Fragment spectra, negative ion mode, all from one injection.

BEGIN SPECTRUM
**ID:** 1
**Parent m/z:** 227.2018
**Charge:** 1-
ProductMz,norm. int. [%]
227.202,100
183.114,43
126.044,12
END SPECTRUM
Composition C14H27O2-; not identified further. This scan alone may not settle the call. The spectrum may be mixed. Retention 247 s. Energy setting: 77.

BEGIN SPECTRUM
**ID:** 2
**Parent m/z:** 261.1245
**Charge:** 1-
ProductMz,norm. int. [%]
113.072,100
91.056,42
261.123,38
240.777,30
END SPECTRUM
Ion C14H17N2O3-, likely [M-H]- of C14H18N2O3; structure open. Likely class: Carboxylic acids and derivatives. Estimated probability 0.73. Retention 247 s. Energy setting: 77.
Peak formulas, by exact mass: 91.056 C7H7-; 113.072 C5H9N2O-; 261.123 C14H17N2O3- precursor

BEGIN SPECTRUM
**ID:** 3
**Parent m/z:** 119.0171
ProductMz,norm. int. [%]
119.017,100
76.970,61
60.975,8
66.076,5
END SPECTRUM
Best ion formula, uncertain: C4H7O2S-. This scan alone may not settle the call. Estimated probability 0.82. Retention 247 s. Energy setting: 77.
Peak formulas, by exact mass: 60.975 CHOS- (loss of C3H6O); 76.970 CHO2S- (loss of C3H6); 119.017 C4H7O2S- precursor

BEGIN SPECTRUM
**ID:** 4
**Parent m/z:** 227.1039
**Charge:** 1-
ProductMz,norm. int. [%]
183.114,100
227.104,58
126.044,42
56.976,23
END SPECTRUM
Ion C10H15N2O4-, likely [M-H]- of C10H16N2O4; structure open. Estimated probability 0.84. The spectrum may be mixed. Retention 248 s. Energy setting: 77.
Peak formulas, by exact mass: 126.044 C5H6N2O2-•; 183.114 C9H15N2O2- (loss of CO2); 227.104 C10H15N2O4- precursor

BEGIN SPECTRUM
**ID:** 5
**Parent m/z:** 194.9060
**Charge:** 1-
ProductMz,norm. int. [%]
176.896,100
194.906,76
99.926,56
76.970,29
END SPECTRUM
Likely inorganic or metal-containing ion. Estimated probability 0.80. Retention 248 s. Energy setting: 77.

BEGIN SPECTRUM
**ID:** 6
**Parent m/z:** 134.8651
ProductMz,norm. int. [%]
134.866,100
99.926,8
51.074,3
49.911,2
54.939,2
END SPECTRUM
Likely inorganic or metal-containing ion. Estimated probability 0.65. The spectrum may be mixed. Retention 248 s. Energy setting: 77.

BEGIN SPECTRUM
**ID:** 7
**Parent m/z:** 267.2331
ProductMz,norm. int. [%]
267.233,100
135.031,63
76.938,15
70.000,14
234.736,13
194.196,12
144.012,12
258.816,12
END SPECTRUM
Best ion formula, uncertain: C17H31O2-. Much of the strong signal is not assigned to this ion. Retention 249 s. Energy setting: 77.

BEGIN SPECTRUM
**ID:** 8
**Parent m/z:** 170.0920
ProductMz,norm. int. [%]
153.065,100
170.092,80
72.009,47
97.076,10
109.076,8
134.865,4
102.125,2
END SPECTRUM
Neutral losses: NH3 to 153.065. Retention 249 s. Energy setting: 77.

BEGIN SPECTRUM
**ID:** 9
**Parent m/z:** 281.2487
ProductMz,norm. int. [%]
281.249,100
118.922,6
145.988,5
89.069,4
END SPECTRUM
Best ion formula, uncertain: C18H33O2-. Retention 249 s. Energy setting: 77.

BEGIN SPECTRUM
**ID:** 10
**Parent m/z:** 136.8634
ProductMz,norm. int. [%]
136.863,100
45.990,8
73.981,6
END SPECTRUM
Likely inorganic or metal-containing ion. This scan alone may not settle the call. Estimated probability 0.78. The spectrum may be mixed. Retention 250 s. Energy setting: 77.

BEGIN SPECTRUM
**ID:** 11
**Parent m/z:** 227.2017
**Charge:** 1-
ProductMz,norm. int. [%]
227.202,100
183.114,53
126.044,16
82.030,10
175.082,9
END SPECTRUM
Best ion formula, uncertain: C14H27O2-. The spectrum may be mixed. Retention 251 s. Energy setting: 77.

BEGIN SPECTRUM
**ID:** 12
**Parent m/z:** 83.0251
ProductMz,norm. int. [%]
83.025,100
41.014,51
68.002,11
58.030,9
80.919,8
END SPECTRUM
Ion C3H3N2O-, likely [M-H]- of C3H4N2O; structure open. Estimated probability 0.80. Retention 251 s. Energy setting: 77.
Peak formulas, by exact mass: 68.002 C2N2O-•; 83.025 C3H3N2O- precursor
Candidates for C3H4N2O [M-H]-, with the chance of each: Cyanoacetamide, N#CCC(N)=O 0.11; 1,3-Dihydroimidazol-2-one, O=c1[nH]cc[nH]1 0.04; something else 0.85

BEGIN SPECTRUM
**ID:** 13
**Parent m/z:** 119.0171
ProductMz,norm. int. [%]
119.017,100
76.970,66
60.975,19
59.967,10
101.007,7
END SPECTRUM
Best ion formula, uncertain: C4H7O2S-. Likely class: Sulfonyls. Estimated probability 0.51. Retention 251 s. Energy setting: 77.
Peak formulas, by exact mass: 60.975 CHOS- (loss of C3H6O); 76.970 CHO2S- (loss of C3H6); 101.007 C4H5OS- (loss of H2O); 119.017 C4H7O2S- precursor

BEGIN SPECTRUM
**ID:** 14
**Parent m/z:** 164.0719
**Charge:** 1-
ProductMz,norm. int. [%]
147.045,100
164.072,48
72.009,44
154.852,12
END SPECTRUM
Ion C9H10NO2-, likely [M-H]- of C9H11NO2; structure open. Estimated probability 0.85. Retention 251 s. Energy setting: 77.
Peak formulas, by exact mass: 72.009 C2H2NO2- (loss of C7H8); 147.045 C9H7O2- (loss of NH3); 164.072 C9H10NO2- precursor
Candidates for C9H11NO2 [M-H]-, with the chance of each: Phenylalanine, NC(Cc1ccccc1)C(=O)O 0.36; something else 0.64

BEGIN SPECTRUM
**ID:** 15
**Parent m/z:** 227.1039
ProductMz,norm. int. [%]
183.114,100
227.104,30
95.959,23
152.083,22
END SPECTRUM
Ion C10H15N2O4-, likely [M-H]- of C10H16N2O4; structure open. Estimated probability 0.72. The spectrum may be mixed. Retention 251 s. Energy setting: 77.
Peak formulas, by exact mass: 183.114 C9H15N2O2- (loss of CO2); 227.104 C10H15N2O4- precursor
Candidates for C10H16N2O4 [M-H]-, with the chance of each: Pyroglutamylvaline, CC(C)C(NC(=O)C1CCC(=O)N1)C(=O)O 0.14; something else 0.86

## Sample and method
Organism or sample type: Escherichia coli
Instrument: Thermo Orbitrap Exploris 240
Strain: clinical isolate
Material: bacterial cell pellet
Treatment: untreated growth control
Time: 0 h
Data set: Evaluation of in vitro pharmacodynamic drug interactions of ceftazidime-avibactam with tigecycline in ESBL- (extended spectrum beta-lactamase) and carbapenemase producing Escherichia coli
